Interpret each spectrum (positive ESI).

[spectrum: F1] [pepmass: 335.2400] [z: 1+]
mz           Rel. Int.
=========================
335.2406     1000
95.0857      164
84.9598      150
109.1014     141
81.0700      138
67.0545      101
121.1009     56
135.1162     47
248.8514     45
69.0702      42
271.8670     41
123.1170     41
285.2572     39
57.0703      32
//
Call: Small ions: 135.1162 C10H15+, 123.1170 C9H15+, 121.1009 C9H13+, 109.1014 C8H13+, 95.0857 C7H11+, 81.0700 C6H9+, 69.0702 C5H9+, 67.0545 C5H7+, 57.0703 C4H9+. Formula: undetermined. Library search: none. Eluted at 7.4 min.

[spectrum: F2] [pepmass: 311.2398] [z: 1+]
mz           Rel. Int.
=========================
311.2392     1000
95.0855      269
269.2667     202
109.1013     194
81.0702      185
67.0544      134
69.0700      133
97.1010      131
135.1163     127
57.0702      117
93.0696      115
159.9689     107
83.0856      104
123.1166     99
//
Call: Small ions: 135.1163 C10H15+, 123.1166 C9H15+, 109.1013 C8H13+, 97.1010 C7H13+, 95.0855 C7H11+, 93.0696 C7H9+, 83.0856 C6H11+, 81.0702 C6H9+, 69.0700 C5H9+, 67.0544 C5H7+, 57.0702 C4H9+. Formula: undetermined. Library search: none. Eluted at 7.4 min.

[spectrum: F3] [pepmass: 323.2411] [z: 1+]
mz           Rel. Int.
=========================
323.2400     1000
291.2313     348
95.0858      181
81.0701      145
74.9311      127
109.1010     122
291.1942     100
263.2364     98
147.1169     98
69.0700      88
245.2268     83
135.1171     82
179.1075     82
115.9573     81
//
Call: Small ions: 147.1169 C11H15+, 135.1171 C10H15+, 109.1010 C8H13+, 95.0858 C7H11+, 81.0701 C6H9+, 69.0700 C5H9+. Formula: undetermined. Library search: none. Eluted at 7.4 min.

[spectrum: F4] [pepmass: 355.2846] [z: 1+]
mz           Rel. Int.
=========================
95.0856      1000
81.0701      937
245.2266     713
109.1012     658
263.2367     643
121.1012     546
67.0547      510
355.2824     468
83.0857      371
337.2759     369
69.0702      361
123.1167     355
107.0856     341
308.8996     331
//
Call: C21H39O4+; most likely C21H38O4 as [M+H]+. No structure assigned. Eluted at 7.4 min.
Peaks:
  67.0547 C5H7+
  69.0702 C5H9+
  81.0701 C6H9+
  83.0857 C6H11+
  95.0856 C7H11+
  107.0856 C8H11+
  109.1012 C8H13+
  121.1012 C9H13+
  123.1167 C9H15+
  245.2266 C18H29+
  263.2367 C18H31O+ (C3H8O3 lost)
  355.2824 C21H39O4+ (precursor)

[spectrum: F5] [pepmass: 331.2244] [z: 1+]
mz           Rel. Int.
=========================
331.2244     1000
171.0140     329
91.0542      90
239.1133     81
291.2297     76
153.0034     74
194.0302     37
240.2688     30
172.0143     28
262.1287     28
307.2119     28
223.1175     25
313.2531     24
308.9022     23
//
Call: Tentative composition C19H32NaO3+. This ion alone may not settle the call. Eluted at 7.4 min.

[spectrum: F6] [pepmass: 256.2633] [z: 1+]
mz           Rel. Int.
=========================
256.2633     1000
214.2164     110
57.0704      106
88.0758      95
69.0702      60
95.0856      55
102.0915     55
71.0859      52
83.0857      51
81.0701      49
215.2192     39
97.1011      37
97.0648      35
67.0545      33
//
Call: Tentatively amylamine-C11:0, CCCCCCCCCCC(=O)NCCCCC or a related isomer (C16H33NO, [M+H]+). Class: Fatty Acyls. Eluted at 7.5 min.
Peaks:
  57.0704 C4H9+
  67.0545 C5H7+
  69.0702 C5H9+
  71.0859 C5H11+
  81.0701 C6H9+
  83.0857 C6H11+
  88.0758 C4H10NO+
  95.0856 C7H11+
  97.0648 C6H9O+
  97.1011 C7H13+
  102.0915 C5H12NO+
  214.2164 C13H28NO+ (C3H6 lost)
  256.2633 C16H34NO+ (precursor)

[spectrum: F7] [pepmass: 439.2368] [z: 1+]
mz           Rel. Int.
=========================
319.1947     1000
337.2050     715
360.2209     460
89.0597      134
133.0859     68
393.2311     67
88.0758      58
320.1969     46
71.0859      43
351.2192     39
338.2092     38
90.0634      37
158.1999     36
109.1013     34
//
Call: Small ions: 133.0859 C6H13O3+, 89.0597 C4H9O2+, 88.0758 C4H10NO+. Formula candidates: C21H35N4O4S+, score 0.35. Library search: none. Eluted at 7.5 min.

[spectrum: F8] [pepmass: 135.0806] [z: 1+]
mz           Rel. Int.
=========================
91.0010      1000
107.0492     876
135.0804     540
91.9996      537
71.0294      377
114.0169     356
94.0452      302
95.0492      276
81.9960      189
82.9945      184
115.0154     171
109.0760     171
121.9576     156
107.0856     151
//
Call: The ion is C9H11O+. Much of the strong signal is not assigned to this ion. Eluted at 7.5 min.

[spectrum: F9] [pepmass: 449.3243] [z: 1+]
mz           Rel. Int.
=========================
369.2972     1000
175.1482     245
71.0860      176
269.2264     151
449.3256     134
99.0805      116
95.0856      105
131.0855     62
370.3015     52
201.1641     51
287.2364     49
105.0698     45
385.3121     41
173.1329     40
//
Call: Tentative composition C27H45O5+. This scan alone may not settle the call. Eluted at 7.5 min.

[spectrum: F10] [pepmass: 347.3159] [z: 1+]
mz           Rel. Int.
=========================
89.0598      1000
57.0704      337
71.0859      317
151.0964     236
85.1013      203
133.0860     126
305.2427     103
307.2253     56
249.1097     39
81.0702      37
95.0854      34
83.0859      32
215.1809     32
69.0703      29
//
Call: Tentatively 2-[2-(2-tetradecoxyethoxy)ethoxy]ethanol, CCCCCCCCCCCCCCOCCOCCOCCO or a related isomer (C20H42O4, [M+H]+). Eluted at 7.5 min.
Peaks:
  57.0704 C4H9+
  71.0859 C5H11+
  85.1013 C6H13+
  151.0964 C6H15O4+
Possible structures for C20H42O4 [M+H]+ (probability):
  2-[2-(2-tetradecoxyethoxy)ethoxy]ethanol, CCCCCCCCCCCCCCOCCOCCOCCO (0.41)
  not listed (0.59)

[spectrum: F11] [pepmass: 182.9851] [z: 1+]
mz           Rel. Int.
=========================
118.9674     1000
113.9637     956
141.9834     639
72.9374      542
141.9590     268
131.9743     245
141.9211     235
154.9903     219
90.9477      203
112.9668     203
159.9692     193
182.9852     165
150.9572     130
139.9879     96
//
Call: Reads as inorganic or metal-containing ion. Eluted at 7.5 min.

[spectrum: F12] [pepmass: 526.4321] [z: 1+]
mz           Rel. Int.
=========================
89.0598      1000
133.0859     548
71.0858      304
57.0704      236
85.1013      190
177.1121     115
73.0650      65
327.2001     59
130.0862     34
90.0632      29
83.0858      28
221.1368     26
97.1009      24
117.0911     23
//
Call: Tentatively CCCCCCCCCCCCCOCCOCCOCCOCCOCCOCCOCCO or a related isomer (C27H56O8, [M+NH4]+). Class: Organooxygen compounds. Eluted at 7.5 min.
Peaks:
  57.0704 C4H9+
  71.0858 C5H11+
  73.0650 C4H9O+
  85.1013 C6H13+
  327.2001 C14H31O8+
Possible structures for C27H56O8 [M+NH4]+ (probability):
  CCCCCCCCCCCCCOCCOCCOCCOCCOCCOCCOCCO (0.70)
  CC(C)CCCCCCCCCCOCCOCCOCCOCCOCCOCCOCCO (0.04)
  not listed (0.26)

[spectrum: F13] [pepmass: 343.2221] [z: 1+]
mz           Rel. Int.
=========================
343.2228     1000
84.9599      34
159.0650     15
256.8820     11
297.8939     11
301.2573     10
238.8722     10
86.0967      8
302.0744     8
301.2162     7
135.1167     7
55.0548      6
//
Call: Small ions: 135.1167 C10H15+, 86.0967 C5H12N+, 55.0548 C4H7+. Formula: undetermined. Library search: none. Eluted at 7.5 min.

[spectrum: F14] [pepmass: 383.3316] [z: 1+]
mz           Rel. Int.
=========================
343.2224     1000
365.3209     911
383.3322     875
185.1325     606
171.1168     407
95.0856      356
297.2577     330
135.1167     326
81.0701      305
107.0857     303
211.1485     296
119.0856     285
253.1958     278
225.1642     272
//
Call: Tentative composition C27H43O+. Eluted at 7.5 min.
Peaks:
  81.0701 C6H9+
  95.0856 C7H11+
  107.0857 C8H11+
  119.0856 C9H11+
  135.1167 C10H15+
  171.1168 C13H15+
  185.1325 C14H17+
  211.1485 C16H19+
  225.1642 C17H21+
  253.1958 C19H25+
  297.2577 C22H33+ (C5H10O lost)
  365.3209 C27H41+ (H2O lost)
  383.3322 C27H43O+ (precursor)
Possible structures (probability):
  CC(C)CCCC(C)C1CC=C2C3=C(CCC21C)C1(C)CCC(O)CC1=CC3 as [M+H]+ (0.20)
  25-Dehydrovitamin D3, C=C(C)CCCC(C)C1CCC2C(=CC=C3CC(O)CCC3=C)CCCC21C as [M+H]+ (0.06)
  alfacalcidol, C=C1C(=CC=C2CCCC3(C)C2CCC3C(C)CCCC(C)C)CC(O)CC1O as [M+H-H2O]+ (0.05)
  not listed (0.69)

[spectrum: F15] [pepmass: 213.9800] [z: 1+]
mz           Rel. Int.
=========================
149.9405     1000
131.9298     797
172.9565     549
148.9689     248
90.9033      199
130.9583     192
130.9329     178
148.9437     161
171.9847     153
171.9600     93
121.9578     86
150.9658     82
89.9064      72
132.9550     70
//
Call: Reads as inorganic or metal-containing ion. Eluted at 7.5 min.

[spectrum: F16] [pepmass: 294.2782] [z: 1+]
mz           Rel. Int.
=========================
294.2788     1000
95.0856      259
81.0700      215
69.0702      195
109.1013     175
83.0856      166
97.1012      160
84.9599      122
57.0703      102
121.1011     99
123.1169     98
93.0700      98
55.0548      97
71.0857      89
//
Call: Tentative composition C19H36NO+. This ion alone may not settle the call. Eluted at 7.6 min.
Peaks:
  55.0548 C4H7+
  57.0703 C4H9+
  69.0702 C5H9+
  71.0857 C5H11+
  81.0700 C6H9+
  83.0856 C6H11+
  93.0700 C7H9+
  95.0856 C7H11+
  97.1012 C7H13+
  109.1013 C8H13+
  121.1011 C9H13+
  123.1169 C9H15+
  294.2788 C19H36NO+ (precursor)

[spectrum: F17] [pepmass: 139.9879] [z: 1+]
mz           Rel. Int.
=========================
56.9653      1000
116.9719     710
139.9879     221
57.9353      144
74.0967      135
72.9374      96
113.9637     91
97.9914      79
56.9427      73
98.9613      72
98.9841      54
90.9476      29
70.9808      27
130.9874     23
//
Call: Reads as inorganic or metal-containing ion. Eluted at 7.6 min.

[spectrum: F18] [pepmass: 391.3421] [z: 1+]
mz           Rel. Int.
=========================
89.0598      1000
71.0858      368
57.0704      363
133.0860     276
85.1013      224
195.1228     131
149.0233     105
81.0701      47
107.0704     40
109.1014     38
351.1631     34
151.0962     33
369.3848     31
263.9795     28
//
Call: Tentatively 2-[2-[2-(2-tetradecoxyethoxy)ethoxy]ethoxy]ethanol, CCCCCCCCCCCCCCOCCOCCOCCOCCO or a related isomer (C22H46O5, [M+H]+). Class: Organooxygen compounds. Eluted at 7.6 min.
Peaks:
  57.0704 C4H9+
  71.0858 C5H11+
  81.0701 C6H9+
  85.1013 C6H13+
  195.1228 C8H19O5+
Possible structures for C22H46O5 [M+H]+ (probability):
  2-[2-[2-(2-tetradecoxyethoxy)ethoxy]ethoxy]ethanol, CCCCCCCCCCCCCCOCCOCCOCCOCCO (0.65)
  not listed (0.35)

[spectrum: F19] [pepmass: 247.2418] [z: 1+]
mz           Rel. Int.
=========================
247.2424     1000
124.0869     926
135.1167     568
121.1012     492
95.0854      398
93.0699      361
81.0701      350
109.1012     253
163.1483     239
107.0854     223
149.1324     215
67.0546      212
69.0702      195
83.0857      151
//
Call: The ion is C18H31+. Eluted at 7.6 min.
Peaks:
  67.0546 C5H7+
  69.0702 C5H9+
  81.0701 C6H9+
  83.0857 C6H11+
  93.0699 C7H9+
  95.0854 C7H11+
  107.0854 C8H11+
  109.1012 C8H13+
  121.1012 C9H13+
  135.1167 C10H15+
  149.1324 C11H17+ (C7H14 lost)
  163.1483 C12H19+ (C6H12 lost)
  247.2424 C18H31+ (precursor)

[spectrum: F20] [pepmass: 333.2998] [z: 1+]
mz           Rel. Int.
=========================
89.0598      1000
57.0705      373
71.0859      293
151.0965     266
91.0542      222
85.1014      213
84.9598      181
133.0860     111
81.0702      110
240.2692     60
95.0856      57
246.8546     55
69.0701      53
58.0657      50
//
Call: Tentatively 2-[2-(2-tridecoxyethoxy)ethoxy]ethanol, CCCCCCCCCCCCCOCCOCCOCCO or a related isomer (C19H40O4, [M+H]+). Eluted at 7.6 min.
Peaks:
  57.0705 C4H9+
  69.0701 C5H9+
  71.0859 C5H11+
  81.0702 C6H9+
  85.1014 C6H13+
  91.0542 C7H7+
  95.0856 C7H11+
  151.0965 C6H15O4+
Possible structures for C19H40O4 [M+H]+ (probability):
  2-[2-(2-tridecoxyethoxy)ethoxy]ethanol, CCCCCCCCCCCCCOCCOCCOCCO (0.54)
  2-[2-[2-(11-methyldodecoxy)ethoxy]ethoxy]ethanol, CC(C)CCCCCCCCCCOCCOCCOCCO (0.06)
  not listed (0.40)

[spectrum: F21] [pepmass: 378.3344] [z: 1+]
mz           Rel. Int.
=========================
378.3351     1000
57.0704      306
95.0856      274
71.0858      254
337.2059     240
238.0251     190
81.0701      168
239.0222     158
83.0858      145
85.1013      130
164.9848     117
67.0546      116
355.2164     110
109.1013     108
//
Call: Small ions: 109.1013 C8H13+, 95.0856 C7H11+, 85.1013 C6H13+, 83.0858 C6H11+, 81.0701 C6H9+, 71.0858 C5H11+, 67.0546 C5H7+, 57.0704 C4H9+. Formula: undetermined. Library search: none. Eluted at 7.7 min.

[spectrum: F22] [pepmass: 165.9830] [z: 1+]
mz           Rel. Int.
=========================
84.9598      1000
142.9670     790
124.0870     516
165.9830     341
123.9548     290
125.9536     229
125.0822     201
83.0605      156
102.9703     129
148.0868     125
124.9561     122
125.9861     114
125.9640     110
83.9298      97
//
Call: Formula: undetermined. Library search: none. Eluted at 7.7 min.

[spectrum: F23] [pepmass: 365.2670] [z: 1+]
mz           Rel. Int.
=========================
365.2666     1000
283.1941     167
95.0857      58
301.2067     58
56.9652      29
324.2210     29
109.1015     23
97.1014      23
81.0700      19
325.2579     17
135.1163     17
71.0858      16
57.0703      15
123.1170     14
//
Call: Tentative composition C22H37O4+. This scan alone may not settle the call. Eluted at 7.7 min.

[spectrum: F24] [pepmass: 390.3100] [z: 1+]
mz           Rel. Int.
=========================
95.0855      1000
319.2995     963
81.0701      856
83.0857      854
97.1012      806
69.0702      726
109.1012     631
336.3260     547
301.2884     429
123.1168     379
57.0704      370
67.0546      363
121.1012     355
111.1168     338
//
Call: Small ions: 123.1168 C9H15+, 121.1012 C9H13+, 111.1168 C8H15+, 109.1012 C8H13+, 97.1012 C7H13+, 95.0855 C7H11+, 83.0857 C6H11+, 81.0701 C6H9+, 69.0702 C5H9+, 67.0546 C5H7+, 57.0704 C4H9+. Formula: undetermined. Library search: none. Eluted at 7.7 min.

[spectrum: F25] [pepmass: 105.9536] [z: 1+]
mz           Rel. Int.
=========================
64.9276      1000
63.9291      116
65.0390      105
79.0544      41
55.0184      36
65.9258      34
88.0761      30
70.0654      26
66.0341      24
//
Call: Reads as inorganic or metal-containing ion. This scan alone may not settle the call. Eluted at 7.7 min.

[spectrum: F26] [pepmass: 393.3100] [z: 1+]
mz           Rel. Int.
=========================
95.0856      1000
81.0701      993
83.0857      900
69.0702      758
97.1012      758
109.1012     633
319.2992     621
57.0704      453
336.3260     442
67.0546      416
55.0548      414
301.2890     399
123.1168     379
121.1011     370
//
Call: Small ions: 123.1168 C9H15+, 121.1011 C9H13+, 109.1012 C8H13+, 97.1012 C7H13+, 95.0856 C7H11+, 83.0857 C6H11+, 81.0701 C6H9+, 69.0702 C5H9+, 67.0546 C5H7+, 57.0704 C4H9+, 55.0548 C4H7+. Formula candidates: C23H41N2O3+, score 0.38. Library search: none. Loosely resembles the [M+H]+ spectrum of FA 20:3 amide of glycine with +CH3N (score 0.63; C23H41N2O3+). Eluted at 7.7 min.

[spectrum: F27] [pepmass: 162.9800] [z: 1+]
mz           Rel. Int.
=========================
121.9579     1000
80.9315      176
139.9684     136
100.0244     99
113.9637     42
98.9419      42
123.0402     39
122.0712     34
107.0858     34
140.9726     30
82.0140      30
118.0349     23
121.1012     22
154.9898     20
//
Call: Reads as inorganic or metal-containing ion. This scan alone may not settle the call. Eluted at 7.7 min.

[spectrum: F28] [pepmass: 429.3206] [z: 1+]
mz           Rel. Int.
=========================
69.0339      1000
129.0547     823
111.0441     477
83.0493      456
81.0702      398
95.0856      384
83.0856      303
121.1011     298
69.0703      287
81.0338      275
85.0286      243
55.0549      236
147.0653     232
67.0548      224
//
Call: Tentatively Sorbitan monooleate, CCCCCCCCC=CCCCCCCCC(=O)OCC(O)C1OCC(O)C1O or a related isomer (C24H44O6, [M+H]+). Class: Fatty Acyls. Eluted at 7.7 min.
Peaks:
  55.0549 C4H7+
  67.0548 C5H7+
  69.0339 C4H5O+
  69.0703 C5H9+
  81.0338 C5H5O+
  81.0702 C6H9+
  83.0493 C5H7O+
  83.0856 C6H11+
  85.0286 C4H5O2+
  95.0856 C7H11+
  111.0441 C6H7O2+
  121.1011 C9H13+
  129.0547 C6H9O3+
  147.0653 C6H11O4+
Possible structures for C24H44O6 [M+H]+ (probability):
  Sorbitan monooleate, CCCCCCCCC=CCCCCCCCC(=O)OCC(O)C1OCC(O)C1O (0.50)
  CCCCCCCCC=CCCCCCCCC(=O)OC(CO)C1OCC(O)C1O (0.05)
  not listed (0.45)

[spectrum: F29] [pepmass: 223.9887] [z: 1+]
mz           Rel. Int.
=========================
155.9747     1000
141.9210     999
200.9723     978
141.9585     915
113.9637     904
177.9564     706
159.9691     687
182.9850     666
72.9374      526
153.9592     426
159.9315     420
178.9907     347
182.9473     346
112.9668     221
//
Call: Reads as inorganic or metal-containing ion. Eluted at 7.7 min.

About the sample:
Species: Mus musculus
Mass spectrometer: Q Exactive
Preparation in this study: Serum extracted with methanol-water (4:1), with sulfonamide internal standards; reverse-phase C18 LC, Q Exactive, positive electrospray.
Sample metadata: strain: C57BL/6N; treatment: sleep deprivation; material: serum; method: C18 reverse phase, positive mode, Q Exactive; extract: methanol-water (4:1)
Project: ONR Primary - plasma
Accession: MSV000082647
